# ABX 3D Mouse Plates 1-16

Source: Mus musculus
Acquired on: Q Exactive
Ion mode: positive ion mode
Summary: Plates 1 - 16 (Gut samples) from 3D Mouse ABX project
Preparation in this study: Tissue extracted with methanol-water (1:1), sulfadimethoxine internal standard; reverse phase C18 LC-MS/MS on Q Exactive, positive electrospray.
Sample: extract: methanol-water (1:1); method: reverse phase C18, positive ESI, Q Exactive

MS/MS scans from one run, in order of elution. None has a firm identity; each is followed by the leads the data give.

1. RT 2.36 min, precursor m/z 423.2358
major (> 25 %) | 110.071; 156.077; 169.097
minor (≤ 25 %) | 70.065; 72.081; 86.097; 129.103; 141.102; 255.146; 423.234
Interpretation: Ion C19H31N6O5+, likely [M+H]+ of C19H30N6O5; structure open. Class: Polypeptides.
Possible structures for C19H30N6O5 [M+H]+ (probability): CC(NC(=O)C1CCCN1)C(=O)NC(C(=O)NC(Cc1cnc[nH]1)C(=O)O)C(C)C (in silico) 13% | CC(N)C(=O)N1CCCC1C(=O)NC(C(=O)NC(Cc1cnc[nH]1)C(=O)O)C(C)C (in silico) 8% | not listed 79%

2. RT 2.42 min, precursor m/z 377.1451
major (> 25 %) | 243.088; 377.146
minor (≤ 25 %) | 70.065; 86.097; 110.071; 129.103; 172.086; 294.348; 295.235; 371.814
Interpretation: Tentatively Riboflavin, Cc1cc2nc3c(=O)[nH]c(=O)nc-3n(CC(O)C(O)C(O)CO)c2cc1C (C17H20N4O6, [M+H]+). Class: Pteridines and derivatives.
Possible structures for C17H20N4O6 [M+H]+ (probability): Riboflavin, Cc1cc2nc3c(=O)[nH]c(=O)nc-3n(CC(O)C(O)C(O)CO)c2cc1C 69% | Cc1cc2nc(-c3nnco3)c(=O)n(CC(O)C(O)C(O)CO)c2cc1C 8% | Cc1cccc2c1nc1c(=O)n(C)c(=O)nc-1n2CC(O)C(O)C(O)CO 7% | Cc1cc2nc3[nH]c(=O)n(CC(O)C(O)C(O)CO)c(=O)c3nc2cc1C 6% | not listed 10%

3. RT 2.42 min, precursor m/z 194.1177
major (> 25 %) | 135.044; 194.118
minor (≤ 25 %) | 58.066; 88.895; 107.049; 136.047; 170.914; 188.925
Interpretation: Precursor loses C3H9N to 135.044. Tentatively (4-carboxyphenyl)methyl-trimethylazanium, C[N+](C)(C)Cc1ccc(C(=O)O)cc1 (C11H16NO2, [M]+).
Possible structures for C11H16NO2 [M]+ (probability): (4-carboxyphenyl)methyl-trimethylazanium, C[N+](C)(C)Cc1ccc(C(=O)O)cc1 57% | (3-carboxyphenyl)methyl-trimethylazanium, C[N+](C)(C)Cc1cccc(C(=O)O)c1 6% | not listed 37%

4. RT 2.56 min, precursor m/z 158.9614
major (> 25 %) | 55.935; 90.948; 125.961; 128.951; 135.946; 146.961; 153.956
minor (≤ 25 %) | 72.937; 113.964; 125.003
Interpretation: Likely inorganic or metal-containing ion.

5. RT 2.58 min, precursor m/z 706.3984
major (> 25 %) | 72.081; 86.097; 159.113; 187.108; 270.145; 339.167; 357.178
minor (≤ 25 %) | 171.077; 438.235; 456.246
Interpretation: Ion C30H56N7O12+, likely [M+H]+ of C30H55N7O12; structure open.
Possible structures for C30H55N7O12 [M+H]+ (probability): CC(C)CC(NC(=O)C(NC(=O)C(CO)NC(=O)C(NC(=O)C(NC(=O)C(N)CO)C(C)C)C(C)O)C(C)C)C(=O)NC(C(=O)O)C(C)O (in silico) 17% | not listed 83%

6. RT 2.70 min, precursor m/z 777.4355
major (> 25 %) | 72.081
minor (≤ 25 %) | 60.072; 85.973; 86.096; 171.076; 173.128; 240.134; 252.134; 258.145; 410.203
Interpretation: Small ions: 171.076 C7H11N2O3+, 86.096 C5H12N+, 72.081 C4H10N+. Formula: undetermined. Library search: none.

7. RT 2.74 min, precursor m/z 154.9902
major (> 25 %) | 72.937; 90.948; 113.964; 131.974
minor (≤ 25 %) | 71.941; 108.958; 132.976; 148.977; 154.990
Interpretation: Likely inorganic or metal-containing ion.

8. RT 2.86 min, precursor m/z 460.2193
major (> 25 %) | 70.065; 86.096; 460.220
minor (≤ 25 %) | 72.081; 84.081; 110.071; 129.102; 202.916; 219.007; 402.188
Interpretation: Ion C25H31N3NaO4+, likely [M+Na]+ of C25H31N3O4; structure open.
Possible structures for C25H31N3O4 [M+Na]+ (probability): Dicoumaroyl Spermidine, O=C(C=Cc1ccc(O)cc1)NCCCCNCCCNC(=O)C=Cc1ccc(O)cc1 14% | O=C1CC(c2ccc(O)cc2)NCCCN(C(=O)C=Cc2ccc(O)cc2)CCCCN1 13% | Lunarine, O=C1CCC23C=CC(=O)NCCCCNCCCNC(=O)C=Cc4ccc(c2c4)OC3C1 8% | not listed 65%
